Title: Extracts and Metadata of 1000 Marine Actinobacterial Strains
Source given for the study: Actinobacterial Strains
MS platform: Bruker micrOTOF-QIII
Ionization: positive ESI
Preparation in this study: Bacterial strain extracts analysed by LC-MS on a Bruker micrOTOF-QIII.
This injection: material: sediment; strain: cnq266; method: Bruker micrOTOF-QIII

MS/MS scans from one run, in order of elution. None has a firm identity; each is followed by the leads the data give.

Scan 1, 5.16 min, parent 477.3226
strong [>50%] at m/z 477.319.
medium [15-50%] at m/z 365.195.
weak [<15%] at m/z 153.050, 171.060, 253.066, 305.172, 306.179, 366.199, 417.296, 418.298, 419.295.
Best ion formula, uncertain: C26H46NaO6+. (p = 0.62).
Assigned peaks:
- m/z 305.172 C16H26NaO4+ (C10H20O2 lost)
- m/z 365.195 C18H30NaO6+ (C8H16 lost)
- m/z 417.296 C24H42NaO4+ (C2H4O2 lost)
- m/z 477.319 C26H46NaO6+ (precursor)

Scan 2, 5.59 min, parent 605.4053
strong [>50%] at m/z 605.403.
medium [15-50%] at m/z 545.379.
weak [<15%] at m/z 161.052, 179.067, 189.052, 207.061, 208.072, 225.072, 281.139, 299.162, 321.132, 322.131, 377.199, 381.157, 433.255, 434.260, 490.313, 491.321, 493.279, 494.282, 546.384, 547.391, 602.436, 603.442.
Best ion formula, uncertain: C33H58NaO8+. (p = 0.58).
Assigned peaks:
- m/z 179.067 C8H12NaO3+
- m/z 207.061 C9H12NaO4+
- m/z 433.255 C23H38NaO6+ (C10H20O2 lost)
- m/z 493.279 C25H42NaO8+ (C8H16 lost)
- m/z 545.379 C31H54NaO6+ (C2H4O2 lost)
- m/z 547.391 C31H56NaO6+ (C2H2O2 lost)
- m/z 605.403 C33H58NaO8+ (precursor)

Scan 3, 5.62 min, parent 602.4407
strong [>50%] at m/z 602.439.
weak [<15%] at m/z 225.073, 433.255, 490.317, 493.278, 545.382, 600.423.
Best ion formula, uncertain: C34H61NNaO6+. (p = 0.51).
Assigned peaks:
- m/z 225.073 C9H14NaO5+
- m/z 433.255 C23H38NaO6+ (C11H23N lost)
- m/z 490.317 C26H45NNaO6+ (C8H16 lost)
- m/z 545.382 C31H54NaO6+ (C3H7N lost)
- m/z 602.439 C34H61NNaO6+ (precursor)

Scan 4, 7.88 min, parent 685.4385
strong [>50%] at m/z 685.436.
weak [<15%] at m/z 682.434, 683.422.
Ion formula C42H63NaO4P+; adduct and structure open. This ion alone may not settle the call.

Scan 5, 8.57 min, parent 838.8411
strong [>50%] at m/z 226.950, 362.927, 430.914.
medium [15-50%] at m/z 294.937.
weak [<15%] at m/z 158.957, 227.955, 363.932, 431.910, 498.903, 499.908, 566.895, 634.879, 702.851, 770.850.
Probably not a sample metabolite as such: salt cluster ion, C12H8O20F6Na11+. (p = 0.89)

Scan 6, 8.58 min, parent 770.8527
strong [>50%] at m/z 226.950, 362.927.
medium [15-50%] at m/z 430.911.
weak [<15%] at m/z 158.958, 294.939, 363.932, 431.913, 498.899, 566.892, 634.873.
Probably not a sample metabolite as such: salt cluster ion, C11H7O18F6Na10+. (p = 0.90)
